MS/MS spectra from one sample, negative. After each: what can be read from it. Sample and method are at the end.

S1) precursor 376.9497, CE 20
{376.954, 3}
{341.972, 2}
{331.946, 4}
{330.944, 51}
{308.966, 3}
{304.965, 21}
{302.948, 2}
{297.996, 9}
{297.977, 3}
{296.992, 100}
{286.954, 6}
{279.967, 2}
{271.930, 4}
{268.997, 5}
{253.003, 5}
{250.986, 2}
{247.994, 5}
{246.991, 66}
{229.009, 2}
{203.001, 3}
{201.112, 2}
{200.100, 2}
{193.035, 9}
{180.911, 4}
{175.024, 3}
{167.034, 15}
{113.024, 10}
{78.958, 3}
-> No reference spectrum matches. No confident formula. Losses from the precursor: CH2O2 to 330.944, SO3 to 296.992.

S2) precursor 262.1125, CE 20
{262.111, 7} C11H20NO4S- precursor
{202.117, 1}
{149.937, 3}
{147.921, 4}
{133.069, 100} C6H13OS-
-> Tentative composition C11H20NO4S-.
Ranked candidates for C11H21NO4S [M-H]-: 0.16 2-acetamido-3-(6-hydroxyhexylsulfanyl)propanoic acid, CC(=O)NC(CSCCCCCCO)C(=O)O | 0.84 none of these

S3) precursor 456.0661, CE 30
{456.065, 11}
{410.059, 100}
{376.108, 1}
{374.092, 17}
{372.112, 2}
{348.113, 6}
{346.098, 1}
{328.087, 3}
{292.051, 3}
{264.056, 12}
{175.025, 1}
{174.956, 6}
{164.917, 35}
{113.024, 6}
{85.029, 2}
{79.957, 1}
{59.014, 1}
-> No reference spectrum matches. No confident formula. Losses from the precursor: CH2O2 to 410.059. By mass alone: 113.024 C5H5O3-.

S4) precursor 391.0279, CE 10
{391.027, 100} C13H15N2O8S2- precursor
{312.074, 2}
{311.070, 17} C13H15N2O5S-
{182.027, 7} C8H8NO2S-
{175.024, 1}
{96.959, 1}
-> Tentative composition C13H15N2O8S2-.
Ranked candidates for C13H16N2O8S2 [M-H]-: 0.08 CC(=O)Nc1ccc(OS(=O)(=O)O)c(SCC(NC(C)=O)C(=O)O)c1 (in silico) | 0.07 Epithienamycin E, CC(=O)NC=CSC1=C(C(=O)O)N2C(=O)C(C(C)OS(=O)(=O)O)C2C1 | 0.85 none of these

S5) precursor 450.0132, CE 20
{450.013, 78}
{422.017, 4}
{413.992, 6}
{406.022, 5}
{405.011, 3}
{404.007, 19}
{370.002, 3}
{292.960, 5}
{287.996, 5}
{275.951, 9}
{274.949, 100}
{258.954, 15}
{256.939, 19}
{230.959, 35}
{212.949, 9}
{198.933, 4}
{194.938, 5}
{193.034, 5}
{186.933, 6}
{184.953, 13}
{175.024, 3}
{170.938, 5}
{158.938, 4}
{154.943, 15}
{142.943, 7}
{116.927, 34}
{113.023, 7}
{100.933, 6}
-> Likely inorganic or metal-containing ion.

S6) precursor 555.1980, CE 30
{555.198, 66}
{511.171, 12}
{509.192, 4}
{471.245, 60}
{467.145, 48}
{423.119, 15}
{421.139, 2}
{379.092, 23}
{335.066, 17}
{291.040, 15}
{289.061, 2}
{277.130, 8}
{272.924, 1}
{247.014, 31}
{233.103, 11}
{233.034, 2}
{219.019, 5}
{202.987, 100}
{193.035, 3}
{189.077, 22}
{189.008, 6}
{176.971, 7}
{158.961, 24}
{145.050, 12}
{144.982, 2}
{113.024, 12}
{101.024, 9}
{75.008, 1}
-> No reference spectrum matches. No confident formula. By mass alone: 113.024 C5H5O3-, 101.024 C4H5O3-.

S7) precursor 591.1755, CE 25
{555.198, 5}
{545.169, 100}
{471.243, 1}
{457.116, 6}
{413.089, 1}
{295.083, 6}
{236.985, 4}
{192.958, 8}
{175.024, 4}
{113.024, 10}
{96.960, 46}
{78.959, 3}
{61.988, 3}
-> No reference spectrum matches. No confident formula. Losses from the precursor: CH2O2 to 545.169. By mass alone: 113.024 C5H5O3-.

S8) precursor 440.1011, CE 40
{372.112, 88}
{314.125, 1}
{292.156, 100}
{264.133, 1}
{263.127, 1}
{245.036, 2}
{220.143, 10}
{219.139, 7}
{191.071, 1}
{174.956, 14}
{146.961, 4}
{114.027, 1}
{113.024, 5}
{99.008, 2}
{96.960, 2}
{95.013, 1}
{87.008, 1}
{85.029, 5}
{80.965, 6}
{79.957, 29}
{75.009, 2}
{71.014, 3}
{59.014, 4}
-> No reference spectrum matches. Candidate ion formulas, none certain: C19H22NO9S- (89% of fragment height).

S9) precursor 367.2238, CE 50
{268.138, 7}
{267.134, 58} C13H19N2O4-
{225.124, 8} C11H17N2O3-
{168.066, 2}
{167.034, 4} C8H7O4-
{152.011, 3}
{147.064, 2}
{146.060, 2}
{139.039, 6} C7H7O3-
{138.031, 100} C7H6O3-•
{123.044, 2}
{115.087, 2}
{113.023, 1}
{112.016, 5}
{100.011, 3}
{99.008, 86} C4H3O3-
{96.959, 1}
{93.034, 1}
{85.029, 3}
{83.049, 1}
{72.992, 1}
{71.013, 4}
{59.013, 2}
-> Tentative composition C19H31N2O5-. This scan alone may not settle the call.

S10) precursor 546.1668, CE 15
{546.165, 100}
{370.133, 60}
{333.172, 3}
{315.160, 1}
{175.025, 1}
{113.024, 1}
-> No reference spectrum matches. Candidate ion formulas, none certain: C23H32NO12S- (100% of fragment height); C26H28NO12- (100% of fragment height). Losses from the precursor: C6H8O6 to 370.133.

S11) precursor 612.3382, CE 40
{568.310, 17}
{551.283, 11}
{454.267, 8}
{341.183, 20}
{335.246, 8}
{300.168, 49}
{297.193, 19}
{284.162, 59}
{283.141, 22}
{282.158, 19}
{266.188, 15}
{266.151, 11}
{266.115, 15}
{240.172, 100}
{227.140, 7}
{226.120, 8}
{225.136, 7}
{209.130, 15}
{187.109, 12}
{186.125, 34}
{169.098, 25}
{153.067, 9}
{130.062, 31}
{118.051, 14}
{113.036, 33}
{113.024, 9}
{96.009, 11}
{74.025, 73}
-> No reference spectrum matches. No confident formula. By mass alone: 118.051 C4H8NO3-, 113.024 C5H5O3-, 96.009 C4H2NO2-, 74.025 C2H4NO2-. Often a marker: 74.025 (glycinate); isomers are possible.

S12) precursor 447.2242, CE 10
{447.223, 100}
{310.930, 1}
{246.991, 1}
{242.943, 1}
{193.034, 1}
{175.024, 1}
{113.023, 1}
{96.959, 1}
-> Tentative composition C21H35O10-.

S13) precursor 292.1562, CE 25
{292.156, 100} C16H22NO4- precursor
{208.098, 1} C11H14NO3-
{191.071, 5} C11H11O3-
{135.045, 1} C8H7O2-
-> Tentatively O=C(CCCCc1ccc(O)c(O)c1)N1CCC(O)CC1 (C16H23NO4, [M-H]-).
Ranked candidates for C16H23NO4 [M-H]-: 0.51 O=C(CCCCc1ccc(O)c(O)c1)N1CCC(O)CC1 | 0.49 none of these

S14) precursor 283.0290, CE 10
{283.028, 100} C12H11O6S- precursor
{239.129, 1}
{203.071, 7} C12H11O3-
{152.978, 2}
-> Tentative composition C12H11O6S-.

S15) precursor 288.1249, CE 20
{288.124, 100} C16H18NO4- precursor
{209.082, 1} C11H13O4-
{187.040, 1} C11H7O3-
{159.045, 1} C10H7O2-
{146.037, 1} C9H6O2-•
-> Ion C16H18NO4-, likely [M-H]- of C16H19NO4; structure open.
Ranked candidates for C16H19NO4 [M-H]-: 0.09 COc1ccc2c(CC(=O)N(CCO)C3CC3)coc2c1 | 0.05 CC(=O)c1c(C)oc2ccc(O)c(CN3CCOCC3)c12 | 0.03 Cc1c(CC(=O)NCC(C)C)c(=O)oc2cc(O)ccc12 | 0.83 none of these

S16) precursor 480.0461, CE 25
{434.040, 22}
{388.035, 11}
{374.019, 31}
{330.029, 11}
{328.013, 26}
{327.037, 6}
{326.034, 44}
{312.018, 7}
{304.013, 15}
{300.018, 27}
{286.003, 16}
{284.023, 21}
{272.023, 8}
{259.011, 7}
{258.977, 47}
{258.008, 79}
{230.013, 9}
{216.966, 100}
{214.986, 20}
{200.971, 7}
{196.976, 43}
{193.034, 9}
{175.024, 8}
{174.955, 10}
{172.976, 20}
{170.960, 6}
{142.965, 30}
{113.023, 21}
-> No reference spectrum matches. Candidate ion formulas, none certain: C16H18NO14S- (100% of fragment height). Losses from the precursor: CH2O2 to 434.040, C6H8O6 to 304.013.

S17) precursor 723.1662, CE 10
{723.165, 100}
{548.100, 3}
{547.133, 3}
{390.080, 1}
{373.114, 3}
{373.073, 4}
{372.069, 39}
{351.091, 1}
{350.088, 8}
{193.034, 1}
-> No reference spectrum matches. Candidate ion formulas, none certain: C28H35O22- (100% of fragment height).

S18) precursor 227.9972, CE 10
{227.997, 100} C8H6NO5S- precursor
{181.072, 1}
{148.040, 4} C8H6NO2-
{137.899, 2}
-> Ion C8H6NO5S-, likely [M-H]- of C8H7NO5S; structure open.

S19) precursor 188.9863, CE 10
{188.986, 100} C6H5O5S- precursor
{144.959, 1} C4HO4S-
{144.943, 1}
{144.923, 2}
{109.029, 7} C6H5O2-
{79.957, 1}
-> Ion C6H5O5S-, likely [M-H]- of C6H6O5S; structure open.
Ranked candidates for C6H6O5S [M-H]-: 0.10 Quinol sulfate, O=S(=O)(O)Oc1ccc(O)cc1 | 0.04 2-hydroperoxybenzenesulfonic acid, O=S(=O)(O)c1ccccc1OO | 0.03 Dobesilic acid, O=S(=O)(O)c1cc(O)ccc1O | 0.03 2,6-dioxocyclohex-3-ene-1-sulfonic acid, O=C1C=CCC(=O)C1S(=O)(=O)O | 0.80 none of these

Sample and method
Source given for the study: Homo sapiens
Study: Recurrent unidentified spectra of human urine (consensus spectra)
